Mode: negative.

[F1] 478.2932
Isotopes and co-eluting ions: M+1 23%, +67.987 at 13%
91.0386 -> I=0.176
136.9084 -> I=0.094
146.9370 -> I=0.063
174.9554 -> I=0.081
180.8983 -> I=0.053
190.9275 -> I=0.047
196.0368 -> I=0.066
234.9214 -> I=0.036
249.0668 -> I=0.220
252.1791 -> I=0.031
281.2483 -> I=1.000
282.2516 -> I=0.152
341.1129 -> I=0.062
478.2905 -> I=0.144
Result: Ion formula probably C23H45NO7P-. Observed at 14.9 min. Energy setting: 30.

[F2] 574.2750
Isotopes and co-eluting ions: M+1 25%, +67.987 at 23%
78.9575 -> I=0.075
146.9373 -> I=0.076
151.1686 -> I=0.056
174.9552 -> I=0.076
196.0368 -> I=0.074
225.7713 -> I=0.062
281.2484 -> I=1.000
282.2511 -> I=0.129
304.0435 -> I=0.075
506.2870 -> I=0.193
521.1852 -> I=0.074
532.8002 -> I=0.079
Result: Composition C25H46NNaO10P-; not identified further. Another ion of the same compound would help confirm this. Observed at 15.1 min. Energy setting: 30.

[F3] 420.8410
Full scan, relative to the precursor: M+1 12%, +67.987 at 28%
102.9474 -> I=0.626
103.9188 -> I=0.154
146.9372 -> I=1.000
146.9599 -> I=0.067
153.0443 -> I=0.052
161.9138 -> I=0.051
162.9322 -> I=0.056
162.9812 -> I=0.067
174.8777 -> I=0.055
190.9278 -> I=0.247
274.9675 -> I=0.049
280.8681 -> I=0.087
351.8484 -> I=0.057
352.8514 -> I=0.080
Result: Likely inorganic or metal-containing ion. (p = 0.80). Observed at 15.1 min. Energy setting: 30.

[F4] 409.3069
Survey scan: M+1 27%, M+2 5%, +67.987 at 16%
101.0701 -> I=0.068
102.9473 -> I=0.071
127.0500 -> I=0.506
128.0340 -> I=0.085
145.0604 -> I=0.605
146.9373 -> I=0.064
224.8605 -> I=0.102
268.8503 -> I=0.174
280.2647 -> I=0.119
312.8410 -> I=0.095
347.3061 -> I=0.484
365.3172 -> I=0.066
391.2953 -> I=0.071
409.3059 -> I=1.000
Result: Precursor loses CO2 to 365.3172, C5H7NO3 to 280.2647. Observed at 14.7 min. Energy setting: 30.

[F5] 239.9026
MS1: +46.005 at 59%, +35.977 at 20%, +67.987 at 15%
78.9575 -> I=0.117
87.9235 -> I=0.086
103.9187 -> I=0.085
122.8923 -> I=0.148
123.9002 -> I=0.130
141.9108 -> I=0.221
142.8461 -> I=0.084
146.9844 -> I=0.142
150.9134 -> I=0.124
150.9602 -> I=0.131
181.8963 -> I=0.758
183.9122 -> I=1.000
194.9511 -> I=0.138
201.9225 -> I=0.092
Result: Likely inorganic or metal-containing ion. (p = 0.80). Observed at 15.0 min. Energy setting: 30.

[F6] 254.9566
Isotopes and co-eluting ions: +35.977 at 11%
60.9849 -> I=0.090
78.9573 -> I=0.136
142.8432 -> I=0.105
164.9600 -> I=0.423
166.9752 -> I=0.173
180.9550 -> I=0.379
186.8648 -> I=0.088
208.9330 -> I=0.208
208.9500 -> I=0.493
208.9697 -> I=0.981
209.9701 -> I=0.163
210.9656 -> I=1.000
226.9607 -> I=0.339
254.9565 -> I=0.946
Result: Likely inorganic or metal-containing ion. (p = 0.80). Observed at 14.7 min. Energy setting: 30.

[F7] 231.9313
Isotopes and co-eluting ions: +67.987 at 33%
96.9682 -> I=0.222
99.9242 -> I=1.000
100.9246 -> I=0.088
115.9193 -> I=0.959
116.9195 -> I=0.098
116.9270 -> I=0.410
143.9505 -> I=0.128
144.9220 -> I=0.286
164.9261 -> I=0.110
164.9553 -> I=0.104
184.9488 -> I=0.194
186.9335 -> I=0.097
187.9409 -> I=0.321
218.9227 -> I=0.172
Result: Likely inorganic or metal-containing ion. (p = 0.80). Observed at 15.4 min. Energy setting: 30.

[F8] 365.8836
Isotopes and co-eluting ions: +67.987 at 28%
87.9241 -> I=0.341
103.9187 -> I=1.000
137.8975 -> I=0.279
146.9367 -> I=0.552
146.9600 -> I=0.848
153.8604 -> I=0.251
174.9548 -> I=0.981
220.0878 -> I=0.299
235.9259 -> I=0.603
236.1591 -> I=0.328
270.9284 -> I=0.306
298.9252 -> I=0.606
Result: Likely inorganic or metal-containing ion. (p = 0.80). Observed at 15.1 min. Energy setting: 30.

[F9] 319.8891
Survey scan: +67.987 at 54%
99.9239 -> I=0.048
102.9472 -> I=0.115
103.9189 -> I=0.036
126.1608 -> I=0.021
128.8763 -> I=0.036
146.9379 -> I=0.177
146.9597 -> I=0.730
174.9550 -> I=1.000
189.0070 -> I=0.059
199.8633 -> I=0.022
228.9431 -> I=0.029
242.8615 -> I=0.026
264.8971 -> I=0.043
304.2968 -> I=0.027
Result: Likely inorganic or metal-containing ion. (p = 0.80). Observed at 15.2 min. Energy setting: 30.

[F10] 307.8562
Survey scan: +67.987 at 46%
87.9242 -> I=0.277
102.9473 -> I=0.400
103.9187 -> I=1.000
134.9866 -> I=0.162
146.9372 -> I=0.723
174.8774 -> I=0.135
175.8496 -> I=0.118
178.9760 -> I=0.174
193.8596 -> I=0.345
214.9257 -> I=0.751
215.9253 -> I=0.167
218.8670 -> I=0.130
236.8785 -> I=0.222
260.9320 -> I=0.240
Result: Likely inorganic or metal-containing ion. (p = 0.80). Observed at 14.8 min. Energy setting: 30.

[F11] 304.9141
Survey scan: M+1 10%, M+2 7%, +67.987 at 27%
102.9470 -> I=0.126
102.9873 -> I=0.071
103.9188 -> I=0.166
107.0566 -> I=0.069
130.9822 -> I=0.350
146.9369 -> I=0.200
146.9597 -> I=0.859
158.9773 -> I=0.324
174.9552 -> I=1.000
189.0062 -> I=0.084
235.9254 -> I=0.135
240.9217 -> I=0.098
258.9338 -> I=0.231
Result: Likely inorganic or metal-containing ion. (p = 0.80). Observed at 15.4 min. Energy setting: 30.

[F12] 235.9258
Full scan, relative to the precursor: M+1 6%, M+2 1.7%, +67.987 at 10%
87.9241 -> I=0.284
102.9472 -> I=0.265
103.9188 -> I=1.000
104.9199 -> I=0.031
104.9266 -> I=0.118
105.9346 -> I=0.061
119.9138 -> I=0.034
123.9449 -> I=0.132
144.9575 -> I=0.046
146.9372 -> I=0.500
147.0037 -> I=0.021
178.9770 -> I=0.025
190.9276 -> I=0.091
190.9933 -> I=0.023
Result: Likely inorganic or metal-containing ion. (p = 0.80). Observed at 15.5 min. Energy setting: 30.

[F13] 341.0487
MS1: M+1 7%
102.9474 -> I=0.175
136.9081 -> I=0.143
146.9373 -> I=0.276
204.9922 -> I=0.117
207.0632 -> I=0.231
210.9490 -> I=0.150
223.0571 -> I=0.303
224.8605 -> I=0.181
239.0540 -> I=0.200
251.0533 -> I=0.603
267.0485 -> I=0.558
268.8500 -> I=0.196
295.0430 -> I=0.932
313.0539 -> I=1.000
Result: Precursor loses CO to 313.0539, CH2O2 to 295.0430, C2H2O3 to 267.0485. Observed at 14.7 min. Energy setting: 30.

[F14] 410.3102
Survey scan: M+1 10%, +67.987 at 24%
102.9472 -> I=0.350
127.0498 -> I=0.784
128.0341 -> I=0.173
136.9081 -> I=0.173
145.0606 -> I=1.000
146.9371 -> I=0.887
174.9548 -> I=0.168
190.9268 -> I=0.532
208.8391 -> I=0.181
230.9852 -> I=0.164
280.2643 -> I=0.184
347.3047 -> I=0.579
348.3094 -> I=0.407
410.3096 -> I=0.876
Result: Composition C23H41N2O4-; not identified further. What was isolated is the M+1 isotope of that ion. Observed at 14.7 min. Energy setting: 30.

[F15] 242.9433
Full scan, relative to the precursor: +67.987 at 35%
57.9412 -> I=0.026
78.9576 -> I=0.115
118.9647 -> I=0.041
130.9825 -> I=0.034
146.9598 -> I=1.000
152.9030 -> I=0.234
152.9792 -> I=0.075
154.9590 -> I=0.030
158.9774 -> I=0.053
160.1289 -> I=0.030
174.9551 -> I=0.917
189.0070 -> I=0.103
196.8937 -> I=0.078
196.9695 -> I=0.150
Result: Likely inorganic or metal-containing ion. (p = 0.80). Observed at 15.2 min. Energy setting: 30.

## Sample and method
Species named by the depositors: Reticulitermes speratus
Instrument: Q Exactive
Sample: tissue: Soldier midgut content; organism: Reticulitermes speratus; isolate: SMC_MT552
